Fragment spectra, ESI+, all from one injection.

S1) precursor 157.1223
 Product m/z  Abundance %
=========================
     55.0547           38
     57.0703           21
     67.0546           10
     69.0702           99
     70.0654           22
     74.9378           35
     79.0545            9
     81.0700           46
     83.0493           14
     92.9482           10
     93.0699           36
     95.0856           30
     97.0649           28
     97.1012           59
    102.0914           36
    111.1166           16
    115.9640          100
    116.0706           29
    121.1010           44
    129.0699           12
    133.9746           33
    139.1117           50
Precursor loses H2O to 139.1117, 2 H2O to 121.1010, CH2O2 to 111.1166, C2H4O2 to 97.1012. Fragments with one fitting formula: 139.1117 C9H15O+, 111.1166 C8H15+, 102.0914 C5H12NO+, 97.1012 C7H13+, 97.0649 C6H9O+, 95.0856 C7H11+, 83.0493 C5H7O+, 81.0700 C6H9+, 69.0702 C5H9+, 67.0546 C5H7+, 57.0703 C4H9+, 55.0547 C4H7+. Observed at 529 s.

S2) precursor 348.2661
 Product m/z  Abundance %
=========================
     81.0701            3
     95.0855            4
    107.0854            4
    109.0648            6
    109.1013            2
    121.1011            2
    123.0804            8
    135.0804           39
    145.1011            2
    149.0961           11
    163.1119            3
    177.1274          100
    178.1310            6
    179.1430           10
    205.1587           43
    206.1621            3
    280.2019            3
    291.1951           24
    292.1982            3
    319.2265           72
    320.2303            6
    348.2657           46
Fragments with one fitting formula: 149.0961 C10H13O+, 135.0804 C9H11O+, 123.0804 C8H11O+, 109.0648 C7H9O+. Observed at 529 s.

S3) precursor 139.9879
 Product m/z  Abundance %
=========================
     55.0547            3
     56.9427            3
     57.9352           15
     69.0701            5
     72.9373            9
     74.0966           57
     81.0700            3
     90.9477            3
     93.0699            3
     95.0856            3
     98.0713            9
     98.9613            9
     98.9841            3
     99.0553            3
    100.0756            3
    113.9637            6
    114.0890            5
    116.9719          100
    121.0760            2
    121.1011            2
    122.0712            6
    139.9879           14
Likely inorganic or metal-containing ion. This scan alone may not settle the call. (p = 0.78). Observed at 530 s.

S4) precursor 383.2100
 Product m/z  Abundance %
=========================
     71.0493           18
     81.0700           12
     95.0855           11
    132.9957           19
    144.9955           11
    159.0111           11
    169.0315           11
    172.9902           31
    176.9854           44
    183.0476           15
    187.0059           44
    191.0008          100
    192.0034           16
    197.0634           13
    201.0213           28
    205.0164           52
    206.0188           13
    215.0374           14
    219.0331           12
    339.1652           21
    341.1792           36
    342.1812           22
Ranked ion formulas (unconfirmed): C17H35O7S+ 0.52. Top candidate: [M+H]+ of C17H34O7S. Under C17H35O7S+: main product ions: 205.0164 C7H9O5S+, 201.0213 C8H9O4S+, 197.0634 C10H13O2S+, 191.0008 C6H7O5S+, 187.0059 C7H7O4S+, 183.0476 C9H11O2S+, 176.9854 C5H5O5S+, 172.9902 C6H5O4S+, 169.0315 C8H9O2S+, 159.0111 C6H7O3S+, 144.9955 C5H5O3S+, 132.9957 C4H5O3S+, 95.0855 C7H11+, 81.0700 C6H9+, 71.0493 C4H7O+. Observed at 530 s.

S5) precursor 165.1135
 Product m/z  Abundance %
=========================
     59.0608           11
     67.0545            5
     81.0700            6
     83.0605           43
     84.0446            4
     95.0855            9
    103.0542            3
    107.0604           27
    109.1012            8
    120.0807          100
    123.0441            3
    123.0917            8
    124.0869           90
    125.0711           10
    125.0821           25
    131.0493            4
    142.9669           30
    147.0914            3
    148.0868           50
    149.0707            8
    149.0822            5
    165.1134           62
The ion is C8H13N4+. (p = 0.94). Observed at 531 s.
Peaks:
- 165.1134 precursor
- 149.0822 C7H9N4+ (CH4 lost)
- 148.0868 C8H10N3+ (NH3 lost)
- 125.0821 C5H9N4+ (C3H4 lost)
- 124.0869 C6H10N3+ (C2H3N lost)
- 123.0917 C7H11N2+ (CH2N2 lost)
- 107.0604 C6H7N2+ (C2H6N2 lost)
- 83.0605 C4H7N2+ (C4H6N2 lost)
- 81.0700 C6H9+ (C2H4N4 lost)
- 67.0545 C5H7+ (C3H6N4 lost)
- 59.0608 C2H7N2+

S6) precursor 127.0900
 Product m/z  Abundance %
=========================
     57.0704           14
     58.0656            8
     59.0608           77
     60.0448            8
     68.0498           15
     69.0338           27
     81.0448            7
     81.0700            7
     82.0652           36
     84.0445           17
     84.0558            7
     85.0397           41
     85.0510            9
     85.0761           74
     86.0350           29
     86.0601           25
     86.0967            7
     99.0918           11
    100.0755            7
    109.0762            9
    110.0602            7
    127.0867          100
Not annotated. Observed at 532 s.

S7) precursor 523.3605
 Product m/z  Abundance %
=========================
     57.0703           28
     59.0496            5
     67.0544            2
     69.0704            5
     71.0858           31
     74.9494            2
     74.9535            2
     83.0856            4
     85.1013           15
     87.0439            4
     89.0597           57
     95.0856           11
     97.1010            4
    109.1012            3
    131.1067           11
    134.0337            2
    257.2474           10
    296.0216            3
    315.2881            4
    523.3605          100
Fragments with one fitting formula: 131.1067 C7H15O2+, 109.1012 C8H13+, 97.1010 C7H13+, 95.0856 C7H11+, 89.0597 C4H9O2+, 87.0439 C4H7O2+, 85.1013 C6H13+, 83.0856 C6H11+, 71.0858 C5H11+, 69.0704 C5H9+, 59.0496 C3H7O+, 57.0703 C4H9+. Possible markers: 89.0597 (polyethylene glycol unit). Ranked ion formulas (unconfirmed): C28H52NaO7+ 0.45; C34H51O2S+ 0.34; C30H51O7+ 0.13. Observed at 532 s.

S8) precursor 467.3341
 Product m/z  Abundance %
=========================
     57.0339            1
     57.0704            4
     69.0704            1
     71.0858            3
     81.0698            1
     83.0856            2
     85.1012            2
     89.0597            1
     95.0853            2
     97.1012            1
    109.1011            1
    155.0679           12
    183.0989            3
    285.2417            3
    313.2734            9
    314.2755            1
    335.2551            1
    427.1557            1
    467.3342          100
Fragments with one fitting formula: 109.1011 C8H13+, 97.1012 C7H13+, 95.0853 C7H11+, 89.0597 C4H9O2+, 85.1012 C6H13+, 83.0856 C6H11+, 81.0698 C6H9+, 71.0858 C5H11+, 69.0704 C5H9+, 57.0704 C4H9+, 57.0339 C3H5O+. Ranked ion formulas (unconfirmed): C25H48NaO6+ 0.18. Observed at 532 s.

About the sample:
Organism or sample type: Escherichia coli
Mass spectrometer: Q Exactive
Preparation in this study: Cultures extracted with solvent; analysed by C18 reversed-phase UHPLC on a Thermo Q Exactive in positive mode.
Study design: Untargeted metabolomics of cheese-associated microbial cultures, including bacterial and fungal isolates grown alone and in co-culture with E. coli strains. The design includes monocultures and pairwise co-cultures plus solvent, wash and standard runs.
Method: C18 RP-UHPLC positive, Q Exactive
Study: cheese cultures - Jan 2018
Tags: cheese, bacteria, fungi, untargeted
MassIVE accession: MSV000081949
